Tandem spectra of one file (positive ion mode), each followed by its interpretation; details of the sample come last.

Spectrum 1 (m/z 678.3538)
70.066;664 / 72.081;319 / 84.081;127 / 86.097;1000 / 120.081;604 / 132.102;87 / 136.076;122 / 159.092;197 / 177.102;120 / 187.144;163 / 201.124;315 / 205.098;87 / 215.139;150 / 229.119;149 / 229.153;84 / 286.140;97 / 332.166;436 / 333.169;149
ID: Fragments with one fitting formula: 159.092 C10H11N2+, 136.076 C8H10NO+, 132.102 C6H14NO2+, 86.097 C5H12N+, 84.081 C5H10N+, 72.081 C4H10N+, 70.066 C4H8N+. Possible markers: 159.092 (tryptophan immonium), 86.097 (leucine or isoleucine immonium), 70.066 (proline immonium). Observed at 3.0 min.

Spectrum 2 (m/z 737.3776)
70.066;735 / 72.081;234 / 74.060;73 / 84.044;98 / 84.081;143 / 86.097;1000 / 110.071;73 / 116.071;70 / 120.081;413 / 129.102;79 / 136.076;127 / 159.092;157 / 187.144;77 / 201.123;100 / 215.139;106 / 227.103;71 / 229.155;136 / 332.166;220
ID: Fragments with one fitting formula: 159.092 C10H11N2+, 136.076 C8H10NO+, 116.071 C5H10NO2+, 110.071 C5H8N3+, 86.097 C5H12N+, 84.081 C5H10N+, 84.044 C4H6NO+, 74.060 C3H8NO+, 72.081 C4H10N+, 70.066 C4H8N+. Possible markers: 159.092 (tryptophan immonium), 86.097 (leucine or isoleucine immonium), 70.066 (proline immonium). Observed at 3.0 min.

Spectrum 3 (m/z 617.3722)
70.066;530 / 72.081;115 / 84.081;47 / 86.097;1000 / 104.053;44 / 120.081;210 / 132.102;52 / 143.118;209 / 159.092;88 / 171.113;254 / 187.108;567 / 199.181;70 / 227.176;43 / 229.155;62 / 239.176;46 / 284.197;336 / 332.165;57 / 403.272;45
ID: Fragments with one fitting formula: 171.113 C8H15N2O2+, 159.092 C10H11N2+, 143.118 C7H15N2O+, 132.102 C6H14NO2+, 86.097 C5H12N+, 72.081 C4H10N+, 70.066 C4H8N+. Possible markers: 86.097 (leucine or isoleucine immonium), 70.066 (proline immonium). Observed at 3.0 min.

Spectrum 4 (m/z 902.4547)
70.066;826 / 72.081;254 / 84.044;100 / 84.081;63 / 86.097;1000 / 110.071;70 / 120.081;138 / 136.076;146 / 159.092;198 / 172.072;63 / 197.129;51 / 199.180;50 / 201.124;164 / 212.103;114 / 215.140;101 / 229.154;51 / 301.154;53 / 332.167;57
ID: Tentative composition C48H64N5O12+. This ion alone may not settle the call. Observed at 3.0 min.
Assigned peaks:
  m/z 70.066 C4H8N+
  m/z 72.081 C4H10N+
  m/z 84.044 C4H6NO+
  m/z 84.081 C5H10N+
  m/z 86.097 C5H12N+
  m/z 110.071 C5H8N3+
  m/z 136.076 C8H10NO+
  m/z 159.092 C10H11N2+
  m/z 172.072 C6H10N3O3+
  m/z 197.129 C10H17N2O2+
  m/z 199.180 C11H23N2O+
  m/z 201.124 C9H17N2O3+
  m/z 212.103 C9H14N3O3+
  m/z 215.140 C10H19N2O3+
  m/z 229.154 C11H21N2O3+

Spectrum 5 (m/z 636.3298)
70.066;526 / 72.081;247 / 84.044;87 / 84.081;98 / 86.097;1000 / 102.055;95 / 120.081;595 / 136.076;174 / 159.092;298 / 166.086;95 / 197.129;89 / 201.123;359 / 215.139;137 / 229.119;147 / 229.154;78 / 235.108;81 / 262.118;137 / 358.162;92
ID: Fragments with one fitting formula: 159.092 C10H11N2+, 136.076 C8H10NO+, 102.055 C4H8NO2+, 86.097 C5H12N+, 84.081 C5H10N+, 84.044 C4H6NO+, 72.081 C4H10N+, 70.066 C4H8N+. Possible markers: 159.092 (tryptophan immonium), 136.076 (tyrosine immonium), 86.097 (leucine or isoleucine immonium). Observed at 3.0 min.

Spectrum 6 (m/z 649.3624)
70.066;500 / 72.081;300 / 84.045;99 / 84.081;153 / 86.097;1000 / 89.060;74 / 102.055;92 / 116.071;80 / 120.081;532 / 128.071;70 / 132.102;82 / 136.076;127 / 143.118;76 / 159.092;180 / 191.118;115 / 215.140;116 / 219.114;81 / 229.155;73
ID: Fragments with one fitting formula: 159.092 C10H11N2+, 143.118 C7H15N2O+, 136.076 C8H10NO+, 132.102 C6H14NO2+, 128.071 C6H10NO2+, 116.071 C5H10NO2+, 102.055 C4H8NO2+, 89.060 C4H9O2+, 86.097 C5H12N+, 84.081 C5H10N+, 84.045 C4H6NO+, 72.081 C4H10N+, 70.066 C4H8N+. Possible markers: 159.092 (tryptophan immonium), 86.097 (leucine or isoleucine immonium), 84.081 (lysine or pipecolate immonium). Observed at 3.0 min.

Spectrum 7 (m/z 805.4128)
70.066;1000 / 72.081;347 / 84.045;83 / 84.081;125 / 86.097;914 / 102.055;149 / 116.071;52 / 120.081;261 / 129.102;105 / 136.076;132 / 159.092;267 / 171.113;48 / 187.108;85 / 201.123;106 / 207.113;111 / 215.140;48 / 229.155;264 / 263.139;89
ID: Fragments with one fitting formula: 159.092 C10H11N2+, 136.076 C8H10NO+, 116.071 C5H10NO2+, 102.055 C4H8NO2+, 86.097 C5H12N+, 84.081 C5H10N+, 84.045 C4H6NO+, 72.081 C4H10N+, 70.066 C4H8N+. Possible markers: 159.092 (tryptophan immonium), 86.097 (leucine or isoleucine immonium), 70.066 (proline immonium). Observed at 3.0 min.

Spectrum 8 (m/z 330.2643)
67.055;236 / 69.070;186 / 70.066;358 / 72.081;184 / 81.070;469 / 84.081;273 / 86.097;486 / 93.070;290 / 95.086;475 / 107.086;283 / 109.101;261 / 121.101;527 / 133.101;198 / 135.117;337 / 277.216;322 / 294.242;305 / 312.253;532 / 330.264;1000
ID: Likely formula C18H35NO4 ([M+H]+, ion C18H36NO4+). Observed at 3.0 min.
Assigned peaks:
  m/z 67.055 C5H7+
  m/z 69.070 C5H9+
  m/z 70.066 C4H8N+
  m/z 72.081 C4H10N+
  m/z 81.070 C6H9+
  m/z 84.081 C5H10N+
  m/z 86.097 C5H12N+
  m/z 93.070 C7H9+
  m/z 95.086 C7H11+
  m/z 107.086 C8H11+
  m/z 109.101 C8H13+
  m/z 121.101 C9H13+
  m/z 133.101 C10H13+ (C8H23NO4 lost)
  m/z 135.117 C10H15+ (C8H21NO4 lost)
  m/z 277.216 C18H29O2+ (2 H2O + NH3 lost)
  m/z 294.242 C18H32NO2+ (2 H2O lost)
  m/z 312.253 C18H34NO3+ (H2O lost)
  m/z 330.264 C18H36NO4+ precursor

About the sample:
Organism: Mus musculus
MS platform: QExactive
Preparation in this study: Fecal pellets dried, homogenized, extracted with 50% methanol, resuspended in 50:50 methanol/water. UHPLC Kinetex C18 with water/acetonitrile 0.1% formic acid gradient, Q Exactive, positive mode, data-dependent MS2.
Run details: strain: DBA/2J; material: feces; time: 1 week
Title: Mouse Paroxetine administration
Accession: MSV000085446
